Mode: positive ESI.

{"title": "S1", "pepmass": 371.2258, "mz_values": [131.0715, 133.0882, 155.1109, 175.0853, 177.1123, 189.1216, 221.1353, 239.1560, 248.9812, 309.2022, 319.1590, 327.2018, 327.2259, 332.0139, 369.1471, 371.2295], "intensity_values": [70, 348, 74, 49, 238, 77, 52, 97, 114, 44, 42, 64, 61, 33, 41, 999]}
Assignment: Ion formula C16H35O9+; adduct and structure open. This scan alone may not settle the call. RT = 156 s

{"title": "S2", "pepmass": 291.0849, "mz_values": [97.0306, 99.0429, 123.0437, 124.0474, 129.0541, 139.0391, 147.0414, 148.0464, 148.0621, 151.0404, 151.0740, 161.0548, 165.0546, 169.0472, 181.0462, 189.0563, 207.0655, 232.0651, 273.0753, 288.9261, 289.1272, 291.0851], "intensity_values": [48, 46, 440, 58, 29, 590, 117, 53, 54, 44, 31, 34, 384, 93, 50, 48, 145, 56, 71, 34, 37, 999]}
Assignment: Likely epicatechin, Oc1cc(O)c2c(c1)OC(c1ccc(O)c(O)c1)C(O)C2 (C15H14O6, [M+H]+). Class: Flavonoids. Estimated probability 0.81. RT = 137 s.
Possible structures for C15H14O6 [M+H]+ (probability): epicatechin, Oc1cc(O)c2c(c1)OC(c1ccc(O)c(O)c1)C(O)C2 (0.81); not listed (0.19)
Annotated peaks: m/z 291.0851 C15H15O6+ (precursor); m/z 273.0753 C15H13O5+ loss of H2O; m/z 207.0655 C11H11O4+ loss of C4H4O2; m/z 165.0546 C9H9O3+; m/z 151.0740 C9H11O2+; m/z 139.0391 C7H7O3+; m/z 129.0541 C6H9O3+; m/z 123.0437 C7H7O2+; m/z 99.0429 C5H7O2+

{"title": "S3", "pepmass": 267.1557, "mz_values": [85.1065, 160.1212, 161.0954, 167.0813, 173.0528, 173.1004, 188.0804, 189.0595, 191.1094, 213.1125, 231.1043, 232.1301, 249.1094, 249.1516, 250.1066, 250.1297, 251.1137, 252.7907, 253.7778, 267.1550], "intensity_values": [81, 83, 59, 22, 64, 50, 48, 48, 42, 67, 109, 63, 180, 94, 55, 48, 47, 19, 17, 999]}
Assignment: Tentative composition C13H24NaO4+. This scan alone may not settle the call. RT = 166 s

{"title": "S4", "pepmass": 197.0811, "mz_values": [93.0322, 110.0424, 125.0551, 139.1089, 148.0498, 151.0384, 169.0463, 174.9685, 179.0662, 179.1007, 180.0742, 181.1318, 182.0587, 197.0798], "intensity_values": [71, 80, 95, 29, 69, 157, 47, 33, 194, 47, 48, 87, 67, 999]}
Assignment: Ion C10H13O4+, likely [M+H]+ of C10H12O4; structure open. RT = 146 s

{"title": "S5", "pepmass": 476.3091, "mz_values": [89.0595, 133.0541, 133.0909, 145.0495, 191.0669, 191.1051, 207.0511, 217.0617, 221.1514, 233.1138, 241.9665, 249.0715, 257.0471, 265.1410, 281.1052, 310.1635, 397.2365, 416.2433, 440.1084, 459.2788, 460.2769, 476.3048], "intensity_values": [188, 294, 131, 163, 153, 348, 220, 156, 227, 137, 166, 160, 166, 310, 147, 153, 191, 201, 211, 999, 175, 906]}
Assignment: Tentative composition C20H46NO11+. This scan alone may not settle the call. RT = 165 s

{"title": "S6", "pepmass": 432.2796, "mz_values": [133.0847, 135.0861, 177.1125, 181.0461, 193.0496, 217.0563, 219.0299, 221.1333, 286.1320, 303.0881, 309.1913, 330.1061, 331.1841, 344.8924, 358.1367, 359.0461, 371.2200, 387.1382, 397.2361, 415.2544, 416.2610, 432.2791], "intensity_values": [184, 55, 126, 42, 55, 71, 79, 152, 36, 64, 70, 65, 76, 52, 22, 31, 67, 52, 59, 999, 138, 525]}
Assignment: Likely Nonaethylene glycol, OCCOCCOCCOCCOCCOCCOCCOCCOCCO (C18H38O10, [M+NH4]+). Class: Organooxygen compounds. Estimated probability 0.80. RT = 164 s.
Possible structures for C18H38O10 [M+NH4]+ (probability): Nonaethylene glycol, OCCOCCOCCOCCOCCOCCOCCOCCOCCO (0.80); not listed (0.20)
Annotated peaks: m/z 432.2791 C18H42NO10+ (precursor); m/z 415.2544 C18H39O10+ loss of NH3; m/z 221.1333 C17H17+; m/z 217.0563 C5H13O9+; m/z 193.0496 C10H9O4+; m/z 177.1125 C8H17O4+; m/z 133.0847 C6H13O3+

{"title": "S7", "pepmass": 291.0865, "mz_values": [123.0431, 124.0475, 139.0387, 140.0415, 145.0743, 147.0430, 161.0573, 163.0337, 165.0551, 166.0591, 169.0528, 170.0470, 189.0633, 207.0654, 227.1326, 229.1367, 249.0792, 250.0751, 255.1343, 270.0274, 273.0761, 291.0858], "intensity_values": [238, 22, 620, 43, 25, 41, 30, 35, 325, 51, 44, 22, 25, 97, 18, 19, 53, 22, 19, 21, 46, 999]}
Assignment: Likely epicatechin, Oc1cc(O)c2c(c1)OC(c1ccc(O)c(O)c1)C(O)C2 (C15H14O6, [M+H]+). Class: Flavonoids. Estimated probability 0.81. RT = 137 s.
Possible structures for C15H14O6 [M+H]+ (probability): epicatechin, Oc1cc(O)c2c(c1)OC(c1ccc(O)c(O)c1)C(O)C2 (0.81); not listed (0.19)
Annotated peaks: m/z 291.0858 C15H15O6+ (precursor); m/z 273.0761 C15H13O5+ loss of H2O; m/z 207.0654 C11H11O4+ loss of C4H4O2; m/z 165.0551 C9H9O3+; m/z 147.0430 C9H7O2+; m/z 139.0387 C7H7O3+; m/z 123.0431 C7H7O2+

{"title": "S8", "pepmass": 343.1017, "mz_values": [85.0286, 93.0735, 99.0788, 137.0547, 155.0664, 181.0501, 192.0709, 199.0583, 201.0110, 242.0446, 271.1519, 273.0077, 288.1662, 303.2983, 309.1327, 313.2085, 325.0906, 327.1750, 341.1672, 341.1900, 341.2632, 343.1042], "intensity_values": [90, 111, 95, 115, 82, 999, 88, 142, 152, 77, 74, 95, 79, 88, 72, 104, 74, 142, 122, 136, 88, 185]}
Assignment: Tentative composition C15H19O9+. RT = 174 s

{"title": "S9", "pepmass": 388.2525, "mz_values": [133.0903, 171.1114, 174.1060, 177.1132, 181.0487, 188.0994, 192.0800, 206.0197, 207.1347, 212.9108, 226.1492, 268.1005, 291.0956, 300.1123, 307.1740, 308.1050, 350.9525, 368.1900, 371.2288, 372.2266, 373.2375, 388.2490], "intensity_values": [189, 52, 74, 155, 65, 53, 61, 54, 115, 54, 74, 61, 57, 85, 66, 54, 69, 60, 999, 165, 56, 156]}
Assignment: Likely Octaethylene glycol, OCCOCCOCCOCCOCCOCCOCCOCCO (C16H34O9, [M+NH4]+). This scan alone may not settle the call. Estimated probability 0.85. RT = 157 s.
Possible structures for C16H34O9 [M+NH4]+ (probability): Octaethylene glycol, OCCOCCOCCOCCOCCOCCOCCOCCO (0.85); not listed (0.15)
Annotated peaks: m/z 371.2288 C16H35O9+ loss of NH3; m/z 307.1740 C14H27O7+ loss of C2H11NO2; m/z 181.0487 C9H9O4+; m/z 177.1132 C8H17O4+

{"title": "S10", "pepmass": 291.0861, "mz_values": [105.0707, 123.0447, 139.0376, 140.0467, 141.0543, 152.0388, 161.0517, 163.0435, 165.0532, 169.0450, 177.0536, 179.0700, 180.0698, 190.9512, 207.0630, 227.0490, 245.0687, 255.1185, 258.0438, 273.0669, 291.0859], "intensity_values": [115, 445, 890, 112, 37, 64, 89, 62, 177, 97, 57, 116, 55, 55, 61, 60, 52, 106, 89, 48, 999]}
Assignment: Likely epicatechin, Oc1cc(O)c2c(c1)OC(c1ccc(O)c(O)c1)C(O)C2 (C15H14O6, [M+H]+). Class: Flavonoids. Estimated probability 0.78. RT = 136 s.
Possible structures for C15H14O6 [M+H]+ (probability): epicatechin, Oc1cc(O)c2c(c1)OC(c1ccc(O)c(O)c1)C(O)C2 (0.78); not listed (0.22)
Annotated peaks: m/z 291.0859 C15H15O6+ (precursor); m/z 179.0700 C10H11O3+; m/z 177.0536 C10H9O3+; m/z 165.0532 C9H9O3+; m/z 141.0543 C7H9O3+; m/z 140.0467 C7H8O3+•; m/z 139.0376 C7H7O3+; m/z 123.0447 C7H7O2+; m/z 105.0707 C8H9+

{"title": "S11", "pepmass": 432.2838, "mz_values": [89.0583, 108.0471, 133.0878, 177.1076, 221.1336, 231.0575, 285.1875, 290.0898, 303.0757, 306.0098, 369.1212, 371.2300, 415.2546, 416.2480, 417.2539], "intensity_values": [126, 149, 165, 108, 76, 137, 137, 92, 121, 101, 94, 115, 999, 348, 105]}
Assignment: Tentative composition C24H38N3O4+. This scan alone may not settle the call. RT = 162 s

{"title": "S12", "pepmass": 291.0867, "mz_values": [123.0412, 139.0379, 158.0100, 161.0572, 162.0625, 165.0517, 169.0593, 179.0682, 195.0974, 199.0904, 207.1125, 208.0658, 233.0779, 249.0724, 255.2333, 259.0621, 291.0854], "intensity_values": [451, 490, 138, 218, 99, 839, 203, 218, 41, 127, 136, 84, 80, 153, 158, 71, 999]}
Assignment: Ion C15H15O6+, likely [M+H]+ of C15H14O6; structure open. Some main peaks are unassigned, so the spectrum may be mixed. RT = 133 s

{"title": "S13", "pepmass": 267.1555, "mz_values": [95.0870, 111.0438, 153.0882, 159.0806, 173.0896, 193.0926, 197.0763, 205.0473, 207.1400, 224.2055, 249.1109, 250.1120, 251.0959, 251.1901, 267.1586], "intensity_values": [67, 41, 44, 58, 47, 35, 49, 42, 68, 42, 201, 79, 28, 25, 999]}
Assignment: Tentative composition C13H24NaO4+. This scan alone may not settle the call. RT = 159 s

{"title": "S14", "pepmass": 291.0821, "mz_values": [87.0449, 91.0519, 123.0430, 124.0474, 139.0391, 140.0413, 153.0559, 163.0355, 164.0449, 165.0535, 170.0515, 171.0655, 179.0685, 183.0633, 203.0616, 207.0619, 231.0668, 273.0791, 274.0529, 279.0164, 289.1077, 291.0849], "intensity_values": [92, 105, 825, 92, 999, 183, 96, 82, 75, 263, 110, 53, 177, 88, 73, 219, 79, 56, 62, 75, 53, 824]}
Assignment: Small ions: 87.0449 C4H7O2+. RT = 135 s

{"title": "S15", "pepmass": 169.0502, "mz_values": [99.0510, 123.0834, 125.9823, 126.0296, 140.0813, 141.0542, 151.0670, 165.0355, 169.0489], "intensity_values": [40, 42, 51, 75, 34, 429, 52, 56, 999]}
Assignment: [M+H]+ of C8H8O4; best candidate, uncertain: 2,6-Dimethoxyquinone, COC1=CC(=O)C=C(OC)C1=O. This scan alone may not settle the call. Estimated probability 0.66. RT = 133 s.
Possible structures for C8H8O4 [M+H]+ (probability): 2,6-Dimethoxyquinone, COC1=CC(=O)C=C(OC)C1=O (0.66); 2,5-Dimethoxy-1,4-benzoquinone, COC1=CC(=O)C(OC)=CC1=O (0.07); 3,5-dimethoxycyclohexa-3,5-diene-1,2-dione, COC1=CC(=O)C(=O)C(OC)=C1 (0.03); 4,5-dimethoxycyclohexa-3,5-diene-1,2-dione, COC1=CC(=O)C(=O)C=C1OC (0.03); not listed (0.21)
Annotated peaks: m/z 169.0489 C8H9O4+ (precursor); m/z 141.0542 C7H9O3+ loss of CO

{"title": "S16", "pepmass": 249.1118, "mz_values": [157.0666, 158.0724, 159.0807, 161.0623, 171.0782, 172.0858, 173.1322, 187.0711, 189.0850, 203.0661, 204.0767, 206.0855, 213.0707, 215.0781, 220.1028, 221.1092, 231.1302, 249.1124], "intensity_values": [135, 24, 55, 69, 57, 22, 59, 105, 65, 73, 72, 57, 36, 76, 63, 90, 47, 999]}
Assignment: Tentative composition C14H17O4+. This scan alone may not settle the call. RT = 171 s

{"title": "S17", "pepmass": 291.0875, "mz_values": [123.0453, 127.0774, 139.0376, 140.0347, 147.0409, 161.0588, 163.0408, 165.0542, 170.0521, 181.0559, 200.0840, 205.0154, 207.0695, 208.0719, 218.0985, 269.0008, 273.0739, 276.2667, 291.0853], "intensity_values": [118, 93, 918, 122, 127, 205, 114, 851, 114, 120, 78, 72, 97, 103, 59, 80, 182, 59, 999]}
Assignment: Ion C15H15O6+, likely [M+H]+ of C15H14O6; structure open. This scan alone may not settle the call. Estimated probability 0.83. RT = 135 s.
Annotated peaks: m/z 291.0853 C15H15O6+ (precursor); m/z 273.0739 C15H13O5+ loss of H2O; m/z 208.0719 C11H12O4+•; m/z 165.0542 C9H9O3+; m/z 161.0588 C10H9O2+; m/z 139.0376 C7H7O3+

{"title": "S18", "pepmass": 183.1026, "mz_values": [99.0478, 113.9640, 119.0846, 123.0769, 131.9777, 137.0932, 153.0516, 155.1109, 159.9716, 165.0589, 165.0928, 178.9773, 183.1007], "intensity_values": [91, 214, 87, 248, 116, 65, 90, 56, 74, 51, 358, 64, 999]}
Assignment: Ion formula C10H15O3+; adduct and structure open. This scan alone may not settle the call. RT = 133 s

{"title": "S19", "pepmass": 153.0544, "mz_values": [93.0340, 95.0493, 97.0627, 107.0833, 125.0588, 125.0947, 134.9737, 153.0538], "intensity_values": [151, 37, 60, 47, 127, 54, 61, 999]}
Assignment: Ion C8H9O3+, likely [M+H]+ of C8H8O3; structure open. Estimated probability 0.87. RT = 157 s.
Possible structures for C8H8O3 [M+H]+ (probability): 5-methoxy-4-oxocyclohexa-1,5-diene-1-carbaldehyde, COC1=CC(C=O)=CCC1=O (0.14); 3-methoxy-6-oxocyclohexa-2,4-diene-1-carbaldehyde, COC1=CC(C=O)C(=O)C=C1 (0.09); Vanillin, COc1cc(C=O)ccc1O (0.08); not listed (0.69)
Annotated peaks: m/z 153.0538 C8H9O3+ (precursor); m/z 125.0588 C7H9O2+ loss of CO; m/z 95.0493 C6H7O+ loss of C2H2O2; m/z 93.0340 C6H5O+ loss of C2H4O2

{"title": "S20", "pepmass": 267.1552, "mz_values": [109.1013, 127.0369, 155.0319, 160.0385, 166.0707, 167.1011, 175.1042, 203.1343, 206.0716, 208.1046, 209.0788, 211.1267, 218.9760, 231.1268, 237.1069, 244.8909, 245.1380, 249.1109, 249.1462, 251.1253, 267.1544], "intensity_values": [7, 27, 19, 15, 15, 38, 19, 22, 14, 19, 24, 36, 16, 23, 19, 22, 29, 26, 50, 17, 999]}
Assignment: Tentative composition C13H24NaO4+. This scan alone may not settle the call. RT = 165 s

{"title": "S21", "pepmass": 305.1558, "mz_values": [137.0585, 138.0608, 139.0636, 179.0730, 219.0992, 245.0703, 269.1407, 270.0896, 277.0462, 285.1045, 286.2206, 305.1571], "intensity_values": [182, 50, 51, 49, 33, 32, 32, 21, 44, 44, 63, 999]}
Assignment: Ion formula C12H26NaO7+; adduct and structure open. Another ion of the same compound would help confirm this. RT = 138 s

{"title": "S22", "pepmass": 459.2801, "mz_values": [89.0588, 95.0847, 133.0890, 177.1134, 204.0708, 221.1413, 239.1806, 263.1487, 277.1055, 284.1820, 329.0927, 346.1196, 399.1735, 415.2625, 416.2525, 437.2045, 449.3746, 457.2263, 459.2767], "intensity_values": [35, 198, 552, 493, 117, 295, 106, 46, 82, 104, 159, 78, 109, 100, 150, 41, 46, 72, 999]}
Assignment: Ion formula C20H43O11+; adduct and structure open. RT = 169 s

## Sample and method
Organism: Homo sapiens
Instrument: maXis
Preparation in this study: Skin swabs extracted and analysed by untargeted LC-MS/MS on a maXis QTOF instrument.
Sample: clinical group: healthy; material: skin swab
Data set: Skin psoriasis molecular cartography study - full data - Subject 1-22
